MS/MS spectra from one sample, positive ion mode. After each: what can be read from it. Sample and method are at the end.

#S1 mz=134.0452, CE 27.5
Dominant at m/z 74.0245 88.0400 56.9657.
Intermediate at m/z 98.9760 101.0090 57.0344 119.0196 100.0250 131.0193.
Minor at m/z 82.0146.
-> [M+H]+ of C4H7NO4; best candidate, uncertain: Aspartic acid, NC(CC(=O)O)C(=O)O. Estimated probability 0.65.
Peak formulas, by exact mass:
57.0344 C3H5O+ (CH3NO3 lost)
74.0245 C2H4NO2+ (C2H4O2 lost)
88.0400 C3H6NO2+ (CH2O2 lost)
Candidates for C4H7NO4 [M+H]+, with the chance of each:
Aspartic acid, NC(CC(=O)O)C(=O)O (65%)
other (35%)

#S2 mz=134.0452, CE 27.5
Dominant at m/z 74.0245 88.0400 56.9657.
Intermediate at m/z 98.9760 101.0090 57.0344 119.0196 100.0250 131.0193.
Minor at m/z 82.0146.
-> [M+H]+ of C4H7NO4; a weak lead is Aspartic acid, NC(CC(=O)O)C(=O)O or something close to it. Estimated probability 0.69.
Peak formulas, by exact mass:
57.0344 C3H5O+ (CH3NO3 lost)
74.0245 C2H4NO2+ (C2H4O2 lost)
88.0400 C3H6NO2+ (CH2O2 lost)
Candidates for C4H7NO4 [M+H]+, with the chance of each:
Aspartic acid, NC(CC(=O)O)C(=O)O (33%)
other (67%)

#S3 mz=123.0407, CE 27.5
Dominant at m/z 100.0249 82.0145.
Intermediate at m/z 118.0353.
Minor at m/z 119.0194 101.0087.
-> Reads as magnesium adduct ion (MgC4H7N2O+). Estimated probability 0.82.

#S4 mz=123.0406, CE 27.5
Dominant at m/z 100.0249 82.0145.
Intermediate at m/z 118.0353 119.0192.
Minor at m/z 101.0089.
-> Reads as magnesium adduct ion (MgC4H7N2O+). Estimated probability 0.82.

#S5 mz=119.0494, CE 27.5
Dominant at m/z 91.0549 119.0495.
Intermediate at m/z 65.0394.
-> Composition C8H7O+; not identified further. Estimated probability 1.00.
Peak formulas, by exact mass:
65.0394 C5H5+ (C3H2O lost)
91.0549 C7H7+ (CO lost)
119.0495 C8H7O+ (precursor)
Candidates, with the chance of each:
Phenylacetic acid, O=C(O)Cc1ccccc1 as [M+H-H2O]+ (30%)
4-ethenylidenecyclohexa-2,5-dien-1-one, C=C=C1C=CC(=O)C=C1 as [M+H]+ (4%)
other (66%)

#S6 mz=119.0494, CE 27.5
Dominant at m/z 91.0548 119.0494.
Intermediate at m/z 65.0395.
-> Composition C8H7O+; not identified further. Estimated probability 1.00.
Peak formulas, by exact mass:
65.0395 C5H5+ (C3H2O lost)
91.0548 C7H7+ (CO lost)
119.0494 C8H7O+ (precursor)
Candidates, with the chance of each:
Phenylacetic acid, O=C(O)Cc1ccccc1 as [M+H-H2O]+ (30%)
4-ethenylidenecyclohexa-2,5-dien-1-one, C=C=C1C=CC(=O)C=C1 as [M+H]+ (4%)
other (66%)

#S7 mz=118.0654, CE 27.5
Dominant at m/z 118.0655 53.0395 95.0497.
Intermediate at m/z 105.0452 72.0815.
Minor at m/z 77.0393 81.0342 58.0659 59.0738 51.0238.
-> Best ion formula, uncertain: C8H8N+. The call may need more than this one scan.

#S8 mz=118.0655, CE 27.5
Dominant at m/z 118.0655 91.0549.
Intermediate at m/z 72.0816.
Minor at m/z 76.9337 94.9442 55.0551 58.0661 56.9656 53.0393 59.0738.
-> Composition C8H8N+; not identified further.

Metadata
Species named by the depositors: Biancaea decapetala
Instrument: Q Exactive
Title: Reference metabolome of Biancaea decapetala, several tissues, redundant spectra removed
